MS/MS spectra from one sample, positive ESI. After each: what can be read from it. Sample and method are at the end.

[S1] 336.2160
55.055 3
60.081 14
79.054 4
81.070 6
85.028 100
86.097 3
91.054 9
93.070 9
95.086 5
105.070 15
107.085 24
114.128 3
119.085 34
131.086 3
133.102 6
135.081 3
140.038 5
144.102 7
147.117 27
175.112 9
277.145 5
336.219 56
Formula candidates: C19H30NO4+ 0.69. If C19H30NO4+: fragments: 175.112 C12H15O+, 147.117 C11H15+, 144.102 C7H14NO2+, 133.102 C10H13+, 119.085 C9H11+, 107.085 C8H11+, 105.070 C8H9+, 95.086 C7H11+, 93.070 C7H9+, 91.054 C7H7+, 85.028 C4H5O2+, 81.070 C6H9+, 60.081 C3H10N+. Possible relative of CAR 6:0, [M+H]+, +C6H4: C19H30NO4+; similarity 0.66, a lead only. RT = 236 s

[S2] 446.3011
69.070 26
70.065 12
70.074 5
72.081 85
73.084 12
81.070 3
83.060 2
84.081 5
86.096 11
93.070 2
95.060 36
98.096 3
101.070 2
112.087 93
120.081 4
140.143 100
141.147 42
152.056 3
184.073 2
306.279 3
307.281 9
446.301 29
Low-mass fragments fit 140.143 C9H18N+, 112.087 C5H10N3+, 95.060 C5H7N2+, 86.096 C5H12N+, 84.081 C5H10N+, 72.081 C4H10N+, 70.065 C4H8N+, 69.070 C5H9+. Formula candidates: C25H40N3O4+ 0.43. RT = 210 s

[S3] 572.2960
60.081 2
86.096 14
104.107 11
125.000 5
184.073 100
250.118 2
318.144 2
Formula candidates: C26H48NNaO9P+ 0.52; C30H42N3O8+ 0.26. If right, neutral C26H48NO9P, [M+Na]+. If C26H48NNaO9P+: peaks explained: 104.107 C5H14NO+, 86.096 C5H12N+. RT = 253 s

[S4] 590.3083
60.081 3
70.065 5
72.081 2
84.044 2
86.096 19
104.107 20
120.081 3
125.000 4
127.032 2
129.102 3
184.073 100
Tentative composition C28H49NO10P+. Confidence 0.75. RT = 221 s.
Fragment ions: m/z 184.073 C5H15NO4P+; m/z 125.000 C2H6O4P+; m/z 104.107 C5H14NO+; m/z 86.096 C5H12N+; m/z 70.065 C4H8N+

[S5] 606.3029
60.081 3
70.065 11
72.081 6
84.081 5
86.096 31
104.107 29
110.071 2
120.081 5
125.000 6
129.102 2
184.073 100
Low-mass fragments fit 120.081 C8H10N+, 104.107 C5H14NO+, 86.096 C5H12N+, 72.081 C4H10N+, 70.065 C4H8N+. RT = 213 s

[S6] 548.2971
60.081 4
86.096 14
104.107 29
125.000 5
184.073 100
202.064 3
Low-mass fragments fit 104.107 C5H14NO+, 86.096 C5H12N+. RT = 254 s

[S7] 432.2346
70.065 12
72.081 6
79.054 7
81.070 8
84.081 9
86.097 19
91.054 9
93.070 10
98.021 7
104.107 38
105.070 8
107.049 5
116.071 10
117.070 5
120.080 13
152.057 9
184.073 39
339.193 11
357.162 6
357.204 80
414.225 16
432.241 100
Losses from the precursor: H2O to 414.225, C2H5NO2 to 357.204. Low-mass fragments fit 120.080 C8H10N+, 117.070 C9H9+, 116.071 C5H10NO2+, 107.049 C7H7O+, 105.070 C8H9+, 104.107 C5H14NO+, 93.070 C7H9+, 91.054 C7H7+, 86.097 C5H12N+, 84.081 C5H10N+, 81.070 C6H9+, 79.054 C6H7+, 72.081 C4H10N+, 70.065 C4H8N+. Formula candidates: C22H35NNaO6+ 0.49. RT = 239 s

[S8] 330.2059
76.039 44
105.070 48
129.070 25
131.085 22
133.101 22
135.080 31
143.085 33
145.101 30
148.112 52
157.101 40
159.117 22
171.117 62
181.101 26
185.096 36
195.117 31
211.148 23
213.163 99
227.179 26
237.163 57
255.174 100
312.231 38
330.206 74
Tentative composition C20H28NO3+. Confidence 0.53. RT = 251 s.
Fragment ions: m/z 330.206 C20H28NO3+ (precursor); m/z 255.174 C18H23O+ (C2H5NO2 lost); m/z 237.163 C18H21+ (C2H7NO3 lost); m/z 227.179 C17H23+ (C3H5NO3 lost); m/z 213.163 C16H21+ (C4H7NO3 lost); m/z 211.148 C16H19+ (C4H9NO3 lost); m/z 195.117 C15H15+ (C5H13NO3 lost); m/z 185.096 C13H13O+ (C7H15NO2 lost); m/z 181.101 C14H13+ (C6H15NO3 lost); m/z 171.117 C13H15+ (C7H13NO3 lost); m/z 159.117 C12H15+ (C8H13NO3 lost); m/z 157.101 C12H13+ (C8H15NO3 lost); m/z 148.112 C10H14N+ (C10H14O3 lost); m/z 145.101 C11H13+ (C9H15NO3 lost); m/z 143.085 C11H11+ (C9H17NO3 lost); m/z 135.080 C9H11O+ (C11H17NO2 lost); m/z 133.101 C10H13+ (C10H15NO3 lost); m/z 131.085 C10H11+ (C10H17NO3 lost); m/z 129.070 C10H9+; m/z 105.070 C8H9+; m/z 76.039 C2H6NO2+

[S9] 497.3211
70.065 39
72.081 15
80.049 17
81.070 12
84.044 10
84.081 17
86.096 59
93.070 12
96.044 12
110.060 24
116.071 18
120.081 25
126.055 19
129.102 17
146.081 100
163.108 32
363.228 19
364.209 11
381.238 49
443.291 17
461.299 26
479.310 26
Tentative composition C26H45N2O7+. Confidence 0.89. RT = 218 s.
Fragment ions: m/z 479.310 C26H43N2O6+ (H2O lost); m/z 461.299 C26H41N2O5+ (2 H2O lost); m/z 443.291 C26H39N2O4+ (3 H2O lost); m/z 381.238 C20H33N2O5+ (C6H12O2 lost); m/z 363.228 C20H31N2O4+ (C6H14O3 lost); m/z 163.108 C6H15N2O3+; m/z 146.081 C6H12NO3+; m/z 129.102 C6H13N2O+; m/z 126.055 C6H8NO2+; m/z 120.081 C8H10N+; m/z 116.071 C5H10NO2+; m/z 110.060 C6H8NO+; m/z 96.044 C5H6NO+; m/z 93.070 C7H9+; m/z 86.096 C5H12N+; m/z 84.081 C5H10N+; m/z 84.044 C4H6NO+; m/z 81.070 C6H9+; m/z 80.049 C5H6N+; m/z 72.081 C4H10N+; m/z 70.065 C4H8N+

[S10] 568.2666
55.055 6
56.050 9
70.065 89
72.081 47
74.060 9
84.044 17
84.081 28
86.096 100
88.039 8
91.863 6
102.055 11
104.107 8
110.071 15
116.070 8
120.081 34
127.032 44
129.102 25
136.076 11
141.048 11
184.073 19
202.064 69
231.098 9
Low-mass fragments fit 136.076 C8H10NO+, 129.102 C6H13N2O+, 120.081 C8H10N+, 116.070 C5H10NO2+, 110.071 C5H8N3+, 104.107 C5H14NO+, 102.055 C4H8NO2+, 88.039 C3H6NO2+, 86.096 C5H12N+, 84.081 C5H10N+, 84.044 C4H6NO+, 74.060 C3H8NO+, 72.081 C4H10N+, 70.065 C4H8N+, 56.050 C3H6N+, 55.055 C4H7+. RT = 197 s

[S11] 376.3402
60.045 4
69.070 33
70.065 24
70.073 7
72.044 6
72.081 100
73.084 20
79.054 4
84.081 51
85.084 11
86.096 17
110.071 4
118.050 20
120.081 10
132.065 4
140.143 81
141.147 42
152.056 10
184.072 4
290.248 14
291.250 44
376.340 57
Low-mass fragments fit 140.143 C9H18N+, 120.081 C8H10N+, 118.050 C4H8NO3+, 86.096 C5H12N+, 84.081 C5H10N+, 72.081 C4H10N+, 72.044 C3H6NO+, 70.065 C4H8N+, 69.070 C5H9+. RT = 201 s

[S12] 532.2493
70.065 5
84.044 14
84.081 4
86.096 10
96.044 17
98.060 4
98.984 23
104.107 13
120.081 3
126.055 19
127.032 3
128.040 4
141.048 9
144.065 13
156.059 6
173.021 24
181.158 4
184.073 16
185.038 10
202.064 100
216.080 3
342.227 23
Low-mass fragments fit 144.065 C6H10NO3+, 126.055 C6H8NO2+, 104.107 C5H14NO+, 96.044 C5H6NO+, 86.096 C5H12N+, 84.044 C4H6NO+, 70.065 C4H8N+. RT = 239 s

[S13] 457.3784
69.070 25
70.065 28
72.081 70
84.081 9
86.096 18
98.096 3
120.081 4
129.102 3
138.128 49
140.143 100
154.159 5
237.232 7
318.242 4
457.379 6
Likely formula C29H48N2O2 ([M+H]+, ion C29H49N2O2+). Class: Prenol lipids. Confidence 0.71. RT = 206 s.
Fragment ions: m/z 457.379 C29H49N2O2+ (precursor); m/z 237.232 C15H29N2+; m/z 154.159 C10H20N+; m/z 140.143 C9H18N+; m/z 138.128 C9H16N+; m/z 86.096 C5H12N+; m/z 84.081 C5H10N+; m/z 72.081 C4H10N+; m/z 70.065 C4H8N+; m/z 69.070 C5H9+

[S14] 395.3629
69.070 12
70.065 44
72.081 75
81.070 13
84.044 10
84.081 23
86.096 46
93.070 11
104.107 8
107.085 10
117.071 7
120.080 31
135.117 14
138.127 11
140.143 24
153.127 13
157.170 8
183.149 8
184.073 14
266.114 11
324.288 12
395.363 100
Tentative composition C24H47N2O2+. Another ion of the same compound would help confirm this. Confidence 0.79. RT = 204 s.
Fragment ions: m/z 395.363 C24H47N2O2+ (precursor); m/z 183.149 C10H19N2O+; m/z 157.170 C9H21N2+; m/z 153.127 C10H17O+; m/z 140.143 C9H18N+; m/z 138.127 C9H16N+; m/z 135.117 C10H15+; m/z 120.080 C8H10N+; m/z 117.071 C9H9+; m/z 107.085 C8H11+; m/z 104.107 C5H14NO+; m/z 93.070 C7H9+; m/z 86.096 C5H12N+; m/z 84.081 C5H10N+; m/z 84.044 C4H6NO+; m/z 81.070 C6H9+; m/z 72.081 C4H10N+; m/z 70.065 C4H8N+; m/z 69.070 C5H9+

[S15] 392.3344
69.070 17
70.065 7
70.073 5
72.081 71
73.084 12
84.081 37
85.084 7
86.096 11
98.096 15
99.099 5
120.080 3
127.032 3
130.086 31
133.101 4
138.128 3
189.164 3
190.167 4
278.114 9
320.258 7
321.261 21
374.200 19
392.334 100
Low-mass fragments fit 133.101 C10H13+, 130.086 C6H12NO2+, 98.096 C6H12N+, 86.096 C5H12N+, 84.081 C5H10N+, 72.081 C4H10N+, 70.065 C4H8N+, 69.070 C5H9+. RT = 218 s

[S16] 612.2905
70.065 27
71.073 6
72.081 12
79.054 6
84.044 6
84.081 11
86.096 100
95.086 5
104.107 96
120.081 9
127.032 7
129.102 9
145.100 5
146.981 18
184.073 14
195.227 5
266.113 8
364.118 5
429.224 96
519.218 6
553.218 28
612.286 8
Tentative composition C28H48NNaO10P+. Confidence 0.66. RT = 235 s.
Fragment ions: m/z 612.286 C28H48NNaO10P+ (precursor); m/z 553.218 C25H39NaO10P+ (C3H9N lost); m/z 266.113 C8H22NNaO5P+; m/z 146.981 C2H5NaO4P+; m/z 120.081 C8H10N+; m/z 104.107 C5H14NO+; m/z 95.086 C7H11+; m/z 86.096 C5H12N+; m/z 84.081 C5H10N+; m/z 84.044 C4H6NO+; m/z 79.054 C6H7+; m/z 72.081 C4H10N+; m/z 70.065 C4H8N+

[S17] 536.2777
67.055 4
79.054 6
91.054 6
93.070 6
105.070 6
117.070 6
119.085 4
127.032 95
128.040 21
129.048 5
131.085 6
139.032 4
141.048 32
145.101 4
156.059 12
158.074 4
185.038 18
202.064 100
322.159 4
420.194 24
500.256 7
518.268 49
Losses from the precursor: H2O to 518.268. Formula candidates: C27H42N3O6S+ 0.72. If right, neutral C27H41N3O6S, [M+H]+. If C27H42N3O6S+: main product ions: 518.268 C27H40N3O5S+, 500.256 C27H38N3O4S+, 420.194 C21H30N3O4S+, 322.159 C16H24N3O2S+, 158.074 C6H12N3S+, 156.059 C6H10N3S+, 141.048 C6H9N2S+, 131.085 C10H11+, 129.048 C5H9N2S+, 127.032 C5H7N2S+, 117.070 C9H9+, 105.070 C8H9+, 93.070 C7H9+, 91.054 C7H7+, 79.054 C6H7+. RT = 217 s

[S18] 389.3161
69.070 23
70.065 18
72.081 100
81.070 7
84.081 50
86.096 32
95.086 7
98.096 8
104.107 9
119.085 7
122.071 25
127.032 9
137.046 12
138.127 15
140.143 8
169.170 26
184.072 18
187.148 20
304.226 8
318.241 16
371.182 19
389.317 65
Formula candidates: C24H41N2O2+ 0.62. If right, neutral C24H40N2O2, [M+H]+. If C24H41N2O2+: main product ions: 318.241 C20H32NO2+, 304.226 C19H30NO2+, 187.148 C14H19+, 169.170 C10H21N2+, 140.143 C9H18N+, 138.127 C9H16N+, 119.085 C9H11+, 104.107 C5H14NO+, 98.096 C6H12N+, 95.086 C7H11+, 86.096 C5H12N+, 84.081 C5H10N+, 81.070 C6H9+, 72.081 C4H10N+, 70.065 C4H8N+, 69.070 C5H9+. RT = 208 s

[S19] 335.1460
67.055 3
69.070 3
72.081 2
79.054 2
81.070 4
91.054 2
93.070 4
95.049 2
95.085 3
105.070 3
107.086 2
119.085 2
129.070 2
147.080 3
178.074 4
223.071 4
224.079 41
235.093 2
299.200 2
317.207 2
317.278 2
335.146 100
Ion formula C16H24NaO6+; adduct and structure open. This scan alone may not settle the call. RT = 225 s

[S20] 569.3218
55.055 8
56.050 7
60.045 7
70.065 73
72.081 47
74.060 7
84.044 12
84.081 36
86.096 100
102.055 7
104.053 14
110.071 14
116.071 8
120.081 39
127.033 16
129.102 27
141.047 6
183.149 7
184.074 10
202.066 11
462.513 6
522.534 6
Low-mass fragments fit 129.102 C6H13N2O+, 120.081 C8H10N+, 116.071 C5H10NO2+, 110.071 C5H8N3+, 86.096 C5H12N+, 84.081 C5H10N+, 84.044 C4H6NO+, 74.060 C3H8NO+, 72.081 C4H10N+, 70.065 C4H8N+, 56.050 C3H6N+. RT = 200 s

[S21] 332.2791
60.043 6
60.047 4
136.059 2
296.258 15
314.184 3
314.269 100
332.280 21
Losses from the precursor: H2O to 314.269, 2 H2O to 296.258. Formula candidates: C18H38NO4+ 0.93. If right, neutral C18H37NO4, [M+H]+. If C18H38NO4+: assigned ions: 314.269 C18H36NO3+, 296.258 C18H34NO2+. RT = 227 s

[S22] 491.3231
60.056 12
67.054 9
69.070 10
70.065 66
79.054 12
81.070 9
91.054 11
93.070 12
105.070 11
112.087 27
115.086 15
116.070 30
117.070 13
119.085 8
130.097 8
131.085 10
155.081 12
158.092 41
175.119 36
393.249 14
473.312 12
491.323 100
Likely formula C26H42N4O5 ([M+H]+, ion C26H43N4O5+). Class: Carboxylic acids and derivatives. Confidence 0.82. RT = 267 s.
Fragment ions: m/z 491.323 C26H43N4O5+ (precursor); m/z 473.312 C26H41N4O4+ (H2O lost); m/z 393.249 C20H33N4O4+ (C6H10O lost); m/z 175.119 C6H15N4O2+; m/z 158.092 C6H12N3O2+; m/z 155.081 C7H11N2O2+; m/z 131.085 C10H11+; m/z 130.097 C5H12N3O+; m/z 119.085 C9H11+; m/z 117.070 C9H9+; m/z 116.070 C5H10NO2+; m/z 115.086 C5H11N2O+; m/z 112.087 C5H10N3+; m/z 105.070 C8H9+; m/z 93.070 C7H9+; m/z 91.054 C7H7+; m/z 81.070 C6H9+; m/z 79.054 C6H7+; m/z 70.065 C4H8N+; m/z 69.070 C5H9+; m/z 67.054 C5H7+

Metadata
Source given for the study: environmental samples
MS platform: Q Exactive
Run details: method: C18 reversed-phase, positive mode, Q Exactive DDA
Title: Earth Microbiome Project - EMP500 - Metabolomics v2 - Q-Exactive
